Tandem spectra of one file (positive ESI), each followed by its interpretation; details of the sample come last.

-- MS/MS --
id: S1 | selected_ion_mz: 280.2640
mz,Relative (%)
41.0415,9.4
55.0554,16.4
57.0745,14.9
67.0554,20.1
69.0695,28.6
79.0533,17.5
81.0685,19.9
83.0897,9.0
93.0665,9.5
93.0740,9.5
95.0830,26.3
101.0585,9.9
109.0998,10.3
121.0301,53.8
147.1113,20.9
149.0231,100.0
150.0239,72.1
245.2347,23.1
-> Ion formula C18H34NO+; adduct and structure open. A better scan would help confirm this. Some main peaks are unassigned, so the spectrum may be mixed. Retention 9.6 min.

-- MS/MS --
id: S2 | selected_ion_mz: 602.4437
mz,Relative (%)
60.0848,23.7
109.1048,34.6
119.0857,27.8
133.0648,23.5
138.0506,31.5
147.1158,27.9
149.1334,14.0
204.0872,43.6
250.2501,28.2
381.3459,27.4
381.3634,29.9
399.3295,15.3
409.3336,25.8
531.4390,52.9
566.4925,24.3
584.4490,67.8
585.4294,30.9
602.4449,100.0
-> Ion formula probably C36H60NO6+. Retention 9.6 min.

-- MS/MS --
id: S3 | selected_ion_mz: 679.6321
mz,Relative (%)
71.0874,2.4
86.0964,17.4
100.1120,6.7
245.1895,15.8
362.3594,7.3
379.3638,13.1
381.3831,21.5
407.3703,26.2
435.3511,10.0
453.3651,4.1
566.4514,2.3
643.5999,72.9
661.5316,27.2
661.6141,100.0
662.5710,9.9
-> By mass alone: 100.1120 C6H14N+, 86.0964 C5H12N+. Retention 9.6 min.

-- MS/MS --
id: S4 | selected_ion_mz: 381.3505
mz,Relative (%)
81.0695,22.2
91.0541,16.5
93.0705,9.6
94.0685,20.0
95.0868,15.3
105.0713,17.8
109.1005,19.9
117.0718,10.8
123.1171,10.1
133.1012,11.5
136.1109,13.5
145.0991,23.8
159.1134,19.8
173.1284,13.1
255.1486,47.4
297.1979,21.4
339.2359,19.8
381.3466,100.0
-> By mass alone: 123.1171 C9H15+, 95.0868 C7H11+, 93.0705 C7H9+. Retention 9.6 min.

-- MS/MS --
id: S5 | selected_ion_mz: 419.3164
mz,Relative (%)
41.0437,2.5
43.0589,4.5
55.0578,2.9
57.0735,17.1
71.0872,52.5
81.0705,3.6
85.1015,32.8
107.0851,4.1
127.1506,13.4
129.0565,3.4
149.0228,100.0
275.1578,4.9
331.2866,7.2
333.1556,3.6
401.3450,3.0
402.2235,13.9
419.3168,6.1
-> Formula candidates: C26H43O4+ (58% of fragment height). If C26H43O4+: main product ions: 331.2866 C19H39O4+, 149.0228 C8H5O3+, 107.0851 C8H11+, 85.1015 C6H13+, 71.0872 C5H11+. Retention 9.6 min.

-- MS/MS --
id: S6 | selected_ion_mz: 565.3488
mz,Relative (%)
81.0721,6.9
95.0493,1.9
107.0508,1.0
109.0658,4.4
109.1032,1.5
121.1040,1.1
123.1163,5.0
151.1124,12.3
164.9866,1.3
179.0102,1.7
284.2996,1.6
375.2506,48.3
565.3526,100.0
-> Ion C33H50NaO6+, likely [M+Na]+ of C33H50O6; structure open. This ion alone may not settle the call. Retention 9.6 min.
Peak assignments: 565.3526: C33H50NaO6+ (precursor) | 151.1124: C10H15O+ | 123.1163: C9H15+ | 109.0658: C7H9O+

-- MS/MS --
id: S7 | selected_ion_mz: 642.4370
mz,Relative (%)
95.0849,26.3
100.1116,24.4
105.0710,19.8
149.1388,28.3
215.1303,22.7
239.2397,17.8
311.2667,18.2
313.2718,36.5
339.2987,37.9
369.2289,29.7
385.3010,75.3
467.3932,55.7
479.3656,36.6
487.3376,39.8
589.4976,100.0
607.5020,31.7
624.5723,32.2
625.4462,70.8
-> By mass alone: 149.1388 C5H17N4O+, 105.0710 C8H9+, 100.1116 C6H14N+. Retention 9.6 min.

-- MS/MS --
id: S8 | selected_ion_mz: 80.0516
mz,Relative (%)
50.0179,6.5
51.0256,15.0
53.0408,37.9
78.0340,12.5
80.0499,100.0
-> Ion formula C5H6N+; adduct and structure open. Retention 9.6 min.

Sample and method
Source given for the study: unidentified soil organisms
Instrument: TripleTOF 5600
Study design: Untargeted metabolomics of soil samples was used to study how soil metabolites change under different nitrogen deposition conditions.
Method: positive mode, TripleTOF 5600
Material: soil
Project: Nitrogen deposition soil samples
Tags: untargeted soil metabolomics
